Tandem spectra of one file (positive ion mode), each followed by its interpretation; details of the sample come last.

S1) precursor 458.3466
121.0645  999 [C8H9O+] | 89.0595  863 | 315.1793  764 [C16H27O6+] | 133.0856  467 | 165.0907  383 [C10H13O2+] | 85.1011  269 [C6H13+] | 441.3198  199 [C25H45O6+ (loss of NH3)] | 93.0697  159 [C7H9+] | 291.2307  152 | 209.1167  150 [C12H17O3+] | 247.2051  146 [C17H27O+] | 458.3526  133 | 147.0801  117 [C10H11O+] | 177.1121  90 | 149.0960  71 [C10H13O+] | 135.0800  61 [C9H11O+] | 91.0540  48 [C7H7+] | 87.0440  48 [C4H7O2+]
Annotation?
[M+NH4]+ of C25H44O6; a weak lead is CCCCCCCCCc1ccc(OCCOCCOCCOCCOCCO)cc1 or something close to it. Class: Benzene and substituted derivatives. Eluted at 6.3 min.
Structure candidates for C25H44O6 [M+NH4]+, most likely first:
0.28 CCCCCCC(C)(C)c1ccc(OCCOCCOCCOCCOCCO)cc1
0.14 CCCCCCCCCc1ccc(OCCOCCOCCOCCOCCO)cc1
0.58 not listed

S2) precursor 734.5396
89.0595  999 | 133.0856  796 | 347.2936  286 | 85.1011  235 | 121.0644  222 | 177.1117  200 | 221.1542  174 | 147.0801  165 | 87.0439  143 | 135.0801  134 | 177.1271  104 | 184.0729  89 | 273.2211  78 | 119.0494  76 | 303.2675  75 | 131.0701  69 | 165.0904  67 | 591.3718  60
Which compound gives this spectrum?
Candidate ion formulas, none certain: C39H76NO11+ (95% of fragment height). Under C39H76NO11+: peaks explained: 591.3718 C30H55O11+, 347.2936 C23H39O2+, 303.2675 C21H35O+, 273.2211 C19H29O+, 177.1271 C12H17O+, 165.0904 C10H13O2+, 147.0801 C10H11O+, 135.0801 C9H11O+, 131.0701 C6H11O3+, 121.0644 C8H9O+, 119.0494 C8H7O+, 87.0439 C4H7O2+, 85.1011 C6H13+. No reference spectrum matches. Eluted at 6.5 min.

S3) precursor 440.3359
291.2309  999 [C19H31O2+] | 85.1011  675 [C6H13+] | 87.0440  417 [C4H7O2+] | 247.2053  393 [C17H27O+] | 211.1326  269 [C12H19O3+] | 147.0800  250 [C10H11O+] | 149.0957  241 [C10H13O+] | 289.2512  231 [C20H33O+] | 89.0595  225 | 273.2198  197 | 121.0645  165 [C8H9O+] | 163.1115  128 [C11H15O+] | 135.0801  125 [C9H11O+] | 131.0698  119 [C6H11O3+] | 317.2480  112 | 191.1059  109 [C12H15O2+] | 123.0800  102 [C8H11O+] | 193.1214  90 [C12H17O2+]
Which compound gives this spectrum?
Tentative composition C25H46NO5+. Eluted at 6.6 min.

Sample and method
Sample origin: Homo sapiens
Instrument: Q Exactive
Study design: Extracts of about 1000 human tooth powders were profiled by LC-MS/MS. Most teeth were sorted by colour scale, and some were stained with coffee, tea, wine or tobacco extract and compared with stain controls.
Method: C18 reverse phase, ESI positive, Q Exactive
Clinical group: no disease reported
Extract: methanol-water (1:1)
Material: tooth powder
Data set: phase2 1000 teeth
Tags: Teeth, Stains
